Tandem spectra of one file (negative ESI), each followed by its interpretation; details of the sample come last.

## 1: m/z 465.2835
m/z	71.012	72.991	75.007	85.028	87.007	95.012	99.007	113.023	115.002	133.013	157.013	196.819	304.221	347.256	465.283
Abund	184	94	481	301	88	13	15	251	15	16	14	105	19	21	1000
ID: Best ion formula, uncertain: C26H41O7-. This ion alone may not settle the call. Some main peaks are unassigned, so the spectrum may be mixed. Eluted at 0.7 min. Collision energy 30.

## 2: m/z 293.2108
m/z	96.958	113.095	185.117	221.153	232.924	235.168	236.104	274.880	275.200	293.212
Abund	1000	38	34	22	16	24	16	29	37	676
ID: Best ion formula, uncertain: C18H29O3-. The spectrum may be mixed. Eluted at 0.8 min. Collision energy 30.

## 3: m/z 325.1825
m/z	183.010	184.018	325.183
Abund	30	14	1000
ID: [M-H]- of C18H30O3S; a weak lead is 4-dodecan-4-ylbenzenesulfonic acid, CCCCCCCCC(CCC)c1ccc(S(=O)(=O)O)cc1 or something close to it. Class: Benzene and substituted derivatives. (p = 0.51). Eluted at 0.8 min. Collision energy 30.
Ranked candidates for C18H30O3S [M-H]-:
  4-dodecan-2-ylbenzenesulfonic acid, CCCCCCCCCCC(C)c1ccc(S(=O)(=O)O)cc1: 0.18
  4-dodecan-3-ylbenzenesulfonic acid, CCCCCCCCCC(CC)c1ccc(S(=O)(=O)O)cc1: 0.12
  4-dodecan-4-ylbenzenesulfonic acid, CCCCCCCCC(CCC)c1ccc(S(=O)(=O)O)cc1: 0.05
  4-dodecan-5-ylbenzenesulfonic acid, CCCCCCCC(CCCC)c1ccc(S(=O)(=O)O)cc1: 0.03
  other: 0.62

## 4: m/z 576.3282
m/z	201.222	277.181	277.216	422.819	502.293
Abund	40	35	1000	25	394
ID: Ion C28H51NO9P-, likely [M+CH3COO]- of C26H48NO7P; structure open. Class: Glycerophospholipids. A better scan would help confirm this. (p = 0.79). Eluted at 0.8 min. Collision energy 30.

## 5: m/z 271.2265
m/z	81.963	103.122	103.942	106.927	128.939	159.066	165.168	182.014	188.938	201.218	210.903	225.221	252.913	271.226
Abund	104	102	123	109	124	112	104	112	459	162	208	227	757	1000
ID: Ion formula C16H31O3-; adduct and structure open. A better scan would help confirm this. Some main peaks are unassigned, so the spectrum may be mixed. Eluted at 0.8 min. Collision energy 30.

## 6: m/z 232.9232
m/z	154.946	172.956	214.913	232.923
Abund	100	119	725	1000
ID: Likely inorganic or metal-containing ion. (p = 0.80). Eluted at 0.8 min. Collision energy 30.

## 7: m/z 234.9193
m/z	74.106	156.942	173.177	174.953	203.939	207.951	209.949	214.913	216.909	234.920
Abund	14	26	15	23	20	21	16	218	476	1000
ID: Likely inorganic or metal-containing ion. A better scan would help confirm this. (p = 0.78). Eluted at 0.8 min. Collision energy 30.

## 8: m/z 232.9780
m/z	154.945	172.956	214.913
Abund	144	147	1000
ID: Likely inorganic or metal-containing ion. (p = 0.80) The spectrum may be mixed. Eluted at 0.9 min. Collision energy 30.

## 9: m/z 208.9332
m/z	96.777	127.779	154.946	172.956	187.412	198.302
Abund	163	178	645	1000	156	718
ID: Best ion formula, uncertain: C7H4Cl3O-. A better scan would help confirm this. (p = 0.86). Eluted at 0.9 min. Collision energy 30.

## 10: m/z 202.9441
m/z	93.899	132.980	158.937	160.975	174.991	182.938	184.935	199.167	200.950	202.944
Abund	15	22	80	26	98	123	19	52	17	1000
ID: Likely inorganic or metal-containing ion. (p = 0.80). Eluted at 0.9 min. Collision energy 30.

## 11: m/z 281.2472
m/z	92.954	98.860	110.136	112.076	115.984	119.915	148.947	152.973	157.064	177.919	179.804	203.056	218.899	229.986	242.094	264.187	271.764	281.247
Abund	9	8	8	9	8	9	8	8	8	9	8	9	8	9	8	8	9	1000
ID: Ion formula C18H33O2-; adduct and structure open. A better scan would help confirm this. Eluted at 1.0 min. Collision energy 30.

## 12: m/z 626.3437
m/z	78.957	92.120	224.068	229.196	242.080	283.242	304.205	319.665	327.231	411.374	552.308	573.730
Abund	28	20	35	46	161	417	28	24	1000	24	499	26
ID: Fragment formulas: 552.308 C29H47NO7P-, 327.231 C22H31O2-, 283.242 C21H31-, 229.196 C17H25-. Tentatively the lipid LPC 22:6 (C30H50NO7P, [M+CH3COO]-). (p = 0.53). Eluted at 1.0 min. Collision energy 30.

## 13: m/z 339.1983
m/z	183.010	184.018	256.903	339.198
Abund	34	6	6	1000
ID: Best ion formula, uncertain: C19H31O3S-. A better scan would help confirm this. (p = 0.73). Eluted at 1.0 min. Collision energy 30.

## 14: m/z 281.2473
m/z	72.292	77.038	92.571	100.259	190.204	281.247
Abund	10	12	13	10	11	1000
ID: Best ion formula, uncertain: C18H33O2-. A better scan would help confirm this. Eluted at 1.1 min. Collision energy 30.

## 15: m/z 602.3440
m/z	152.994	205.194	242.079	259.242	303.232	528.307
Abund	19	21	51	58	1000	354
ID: Main product ions: 528.307 C27H47NO7P-, 303.232 C20H31O2-, 259.242 C19H31-, 242.079 C7H17NO6P-. Likely the lipid LPC 20:4 (C28H50NO7P, [M+CH3COO]-). (p = 0.82). Eluted at 1.1 min. Collision energy 30.

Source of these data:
Source: Homo sapiens
Acquired on: Thermo Q Exactive Plus Orbitrap
Preparation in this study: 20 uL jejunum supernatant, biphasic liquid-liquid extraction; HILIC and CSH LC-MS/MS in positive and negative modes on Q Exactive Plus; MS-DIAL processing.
Sample: method: CSH, negative mode; time: time point 16; material: jejunum lumen supernatant; factor: Time point 16
Project: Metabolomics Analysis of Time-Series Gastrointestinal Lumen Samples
